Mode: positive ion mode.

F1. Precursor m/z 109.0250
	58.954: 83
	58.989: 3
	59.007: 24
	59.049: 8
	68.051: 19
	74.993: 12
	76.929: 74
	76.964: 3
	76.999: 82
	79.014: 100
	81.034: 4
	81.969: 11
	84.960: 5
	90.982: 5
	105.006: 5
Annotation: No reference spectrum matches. No formula scored well. Precursor loses CH2O to 79.014, CH4O to 76.999. Retention 5.1 min.

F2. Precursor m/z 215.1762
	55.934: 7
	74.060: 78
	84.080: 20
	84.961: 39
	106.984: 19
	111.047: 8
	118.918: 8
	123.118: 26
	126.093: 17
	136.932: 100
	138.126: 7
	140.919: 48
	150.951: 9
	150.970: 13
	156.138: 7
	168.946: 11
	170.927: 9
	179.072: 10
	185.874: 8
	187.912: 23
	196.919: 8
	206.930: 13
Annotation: Best ion formula, uncertain: C11H23N2O2+. The call may need more than this one scan. Much of the strong signal is not assigned to this ion. Retention 5.1 min.

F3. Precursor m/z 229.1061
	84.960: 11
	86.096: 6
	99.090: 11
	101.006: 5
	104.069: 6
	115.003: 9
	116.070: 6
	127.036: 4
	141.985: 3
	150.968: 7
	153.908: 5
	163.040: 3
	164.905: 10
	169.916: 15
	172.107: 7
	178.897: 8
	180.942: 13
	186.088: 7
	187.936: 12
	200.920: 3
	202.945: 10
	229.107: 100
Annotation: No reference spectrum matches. No formula scored well. Retention 5.2 min.

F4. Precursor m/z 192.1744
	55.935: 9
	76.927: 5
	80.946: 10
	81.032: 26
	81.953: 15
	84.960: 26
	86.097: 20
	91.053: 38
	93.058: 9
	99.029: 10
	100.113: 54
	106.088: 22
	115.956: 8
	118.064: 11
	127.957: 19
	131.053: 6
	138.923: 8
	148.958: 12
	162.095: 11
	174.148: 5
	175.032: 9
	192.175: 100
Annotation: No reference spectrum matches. No formula scored well. Retention 5.2 min.

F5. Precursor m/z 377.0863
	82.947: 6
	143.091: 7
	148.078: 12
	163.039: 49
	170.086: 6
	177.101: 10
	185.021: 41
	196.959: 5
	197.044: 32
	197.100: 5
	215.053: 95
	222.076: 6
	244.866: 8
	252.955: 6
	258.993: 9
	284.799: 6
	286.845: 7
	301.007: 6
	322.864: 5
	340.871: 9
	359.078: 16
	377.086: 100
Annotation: Best ion formula, uncertain: C16H18NaO9+. The call may need more than this one scan. Retention 5.2 min.
Annotated peaks: 163.039: C9H7O3+; 185.021: C9H6NaO3+; 215.053: C7H12NaO6+; 359.078: C16H16NaO8+; 377.086: precursor

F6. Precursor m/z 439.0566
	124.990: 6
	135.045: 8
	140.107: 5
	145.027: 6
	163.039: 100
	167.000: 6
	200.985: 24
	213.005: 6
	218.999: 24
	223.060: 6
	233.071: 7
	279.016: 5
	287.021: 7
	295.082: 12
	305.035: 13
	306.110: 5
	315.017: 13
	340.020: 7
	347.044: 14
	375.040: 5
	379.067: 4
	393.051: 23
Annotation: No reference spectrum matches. Formula candidates: C16H15N4O9S+, score 0.12; C17H16N2O10P+, score 0.11. Precursor loses CH2O2 to 393.051. Retention 5.2 min.

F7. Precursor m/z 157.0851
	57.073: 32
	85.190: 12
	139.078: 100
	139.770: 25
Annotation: Best ion formula, uncertain: C6H14NaO3+. Another ion of the same compound would help confirm this. Retention 5.3 min.

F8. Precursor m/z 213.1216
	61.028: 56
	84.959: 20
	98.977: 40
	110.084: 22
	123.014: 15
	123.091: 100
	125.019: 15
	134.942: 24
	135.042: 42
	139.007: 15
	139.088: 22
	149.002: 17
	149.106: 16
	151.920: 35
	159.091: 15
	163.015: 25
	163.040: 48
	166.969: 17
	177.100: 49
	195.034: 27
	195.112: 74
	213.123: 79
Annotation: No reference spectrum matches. No formula scored well. Precursor loses H2O to 195.112, 2 H2O to 177.100, CH2O2 + H2O to 149.106. Retention 5.3 min.

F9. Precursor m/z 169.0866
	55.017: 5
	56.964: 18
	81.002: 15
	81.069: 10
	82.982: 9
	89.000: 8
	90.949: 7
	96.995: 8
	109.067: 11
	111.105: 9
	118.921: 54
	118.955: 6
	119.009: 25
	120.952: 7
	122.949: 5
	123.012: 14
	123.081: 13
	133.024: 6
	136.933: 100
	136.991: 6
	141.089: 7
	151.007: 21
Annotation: Best ion formula, uncertain: C9H13O3+. Much of the strong signal is not assigned to this ion. Retention 5.4 min.

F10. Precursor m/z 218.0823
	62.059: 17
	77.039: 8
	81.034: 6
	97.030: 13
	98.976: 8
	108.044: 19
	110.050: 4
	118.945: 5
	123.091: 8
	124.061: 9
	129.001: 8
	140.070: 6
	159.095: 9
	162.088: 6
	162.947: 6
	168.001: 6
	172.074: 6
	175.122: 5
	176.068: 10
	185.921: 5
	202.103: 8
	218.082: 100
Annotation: Best ion formula, uncertain: C12H12NO3+. Retention 5.4 min.

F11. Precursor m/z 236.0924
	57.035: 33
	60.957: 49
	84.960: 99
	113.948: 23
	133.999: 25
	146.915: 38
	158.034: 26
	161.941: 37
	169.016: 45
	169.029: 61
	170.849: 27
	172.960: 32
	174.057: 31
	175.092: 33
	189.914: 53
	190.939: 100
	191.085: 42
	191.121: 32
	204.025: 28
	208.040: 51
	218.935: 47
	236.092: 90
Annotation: Best ion formula, uncertain: C12H14NO4+. Another ion of the same compound would help confirm this. Much of the strong signal is not assigned to this ion. Retention 5.4 min.

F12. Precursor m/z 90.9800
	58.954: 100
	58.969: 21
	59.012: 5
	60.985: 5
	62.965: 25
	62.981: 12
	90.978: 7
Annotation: Reads as inorganic or metal-containing ion. Retention 5.4 min.

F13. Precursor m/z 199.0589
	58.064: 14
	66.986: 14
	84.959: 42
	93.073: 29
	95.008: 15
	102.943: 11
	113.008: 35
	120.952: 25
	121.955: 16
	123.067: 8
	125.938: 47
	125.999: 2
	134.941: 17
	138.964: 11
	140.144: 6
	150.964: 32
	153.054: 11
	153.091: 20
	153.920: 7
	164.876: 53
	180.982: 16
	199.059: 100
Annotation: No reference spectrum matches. No formula scored well. Retention 5.5 min.

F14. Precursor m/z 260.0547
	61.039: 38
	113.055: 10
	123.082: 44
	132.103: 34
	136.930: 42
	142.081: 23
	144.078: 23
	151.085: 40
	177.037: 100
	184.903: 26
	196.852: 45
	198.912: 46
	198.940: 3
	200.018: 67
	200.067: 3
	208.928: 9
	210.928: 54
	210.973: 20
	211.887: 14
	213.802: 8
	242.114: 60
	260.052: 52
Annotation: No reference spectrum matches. No formula scored well. Retention 5.5 min.

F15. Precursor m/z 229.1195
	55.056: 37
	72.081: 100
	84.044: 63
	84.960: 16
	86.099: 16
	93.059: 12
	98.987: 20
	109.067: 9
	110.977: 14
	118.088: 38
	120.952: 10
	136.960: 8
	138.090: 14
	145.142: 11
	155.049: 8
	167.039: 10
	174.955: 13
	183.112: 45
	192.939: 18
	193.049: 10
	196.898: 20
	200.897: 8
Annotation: Ion C10H17N2O4+, likely [M+H]+ of C10H16N2O4; structure open. Retention 5.5 min.

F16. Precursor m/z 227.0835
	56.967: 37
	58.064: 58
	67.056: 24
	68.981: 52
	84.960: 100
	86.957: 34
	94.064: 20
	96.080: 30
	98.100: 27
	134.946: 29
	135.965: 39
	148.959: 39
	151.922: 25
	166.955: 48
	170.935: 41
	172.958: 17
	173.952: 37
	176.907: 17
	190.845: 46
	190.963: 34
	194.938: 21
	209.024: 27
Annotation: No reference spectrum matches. No formula scored well. Retention 5.5 min.

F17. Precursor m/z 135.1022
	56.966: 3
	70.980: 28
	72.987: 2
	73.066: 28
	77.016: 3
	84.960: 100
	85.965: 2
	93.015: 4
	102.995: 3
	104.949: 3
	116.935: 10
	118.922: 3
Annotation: Best ion formula, uncertain: C6H15O3+. Much of the strong signal is not assigned to this ion. Retention 5.5 min.

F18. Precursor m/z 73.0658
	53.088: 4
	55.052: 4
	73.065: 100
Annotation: Best ion formula, uncertain: C4H9O+. May be an in-source fragment. Retention 5.6 min.

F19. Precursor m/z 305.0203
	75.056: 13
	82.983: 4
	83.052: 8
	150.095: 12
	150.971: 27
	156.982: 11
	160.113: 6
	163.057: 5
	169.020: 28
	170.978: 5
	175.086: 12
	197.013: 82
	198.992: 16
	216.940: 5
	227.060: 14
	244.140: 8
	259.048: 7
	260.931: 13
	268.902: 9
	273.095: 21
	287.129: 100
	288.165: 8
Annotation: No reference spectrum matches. No formula scored well. Retention 5.7 min.

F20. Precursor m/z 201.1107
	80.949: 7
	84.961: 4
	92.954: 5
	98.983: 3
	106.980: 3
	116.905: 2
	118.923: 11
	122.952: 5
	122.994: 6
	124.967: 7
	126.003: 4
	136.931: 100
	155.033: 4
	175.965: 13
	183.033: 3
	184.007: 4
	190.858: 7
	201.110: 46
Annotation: Reads as inorganic or metal-containing ion. Retention 5.7 min.

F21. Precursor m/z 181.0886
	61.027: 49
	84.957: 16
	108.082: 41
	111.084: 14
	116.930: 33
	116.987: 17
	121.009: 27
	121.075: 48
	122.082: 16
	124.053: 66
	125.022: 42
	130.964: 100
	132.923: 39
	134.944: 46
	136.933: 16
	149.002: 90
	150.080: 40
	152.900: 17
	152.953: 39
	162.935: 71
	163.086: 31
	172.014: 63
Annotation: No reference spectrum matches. No formula scored well. Retention 5.9 min.

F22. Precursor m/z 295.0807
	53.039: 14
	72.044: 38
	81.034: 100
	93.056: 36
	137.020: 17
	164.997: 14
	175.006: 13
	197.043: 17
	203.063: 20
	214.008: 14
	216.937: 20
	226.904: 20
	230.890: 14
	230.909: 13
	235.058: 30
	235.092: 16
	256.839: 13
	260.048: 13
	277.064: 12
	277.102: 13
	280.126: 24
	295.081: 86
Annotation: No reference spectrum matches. No formula scored well. Precursor loses C2H4O2 to 235.058. Retention 6.0 min.

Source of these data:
Organism: Mus musculus
MS platform: 6545 Q-TOF LC/MS
Treatment: IL-10 engineered extracellular vesicles
Extract: chloroform-methanol-water (1:3:1)
Latitude and longitude as deposited: 40.00 N, 83.02 W
Material: bronchoalveolar lavage fluid
Health: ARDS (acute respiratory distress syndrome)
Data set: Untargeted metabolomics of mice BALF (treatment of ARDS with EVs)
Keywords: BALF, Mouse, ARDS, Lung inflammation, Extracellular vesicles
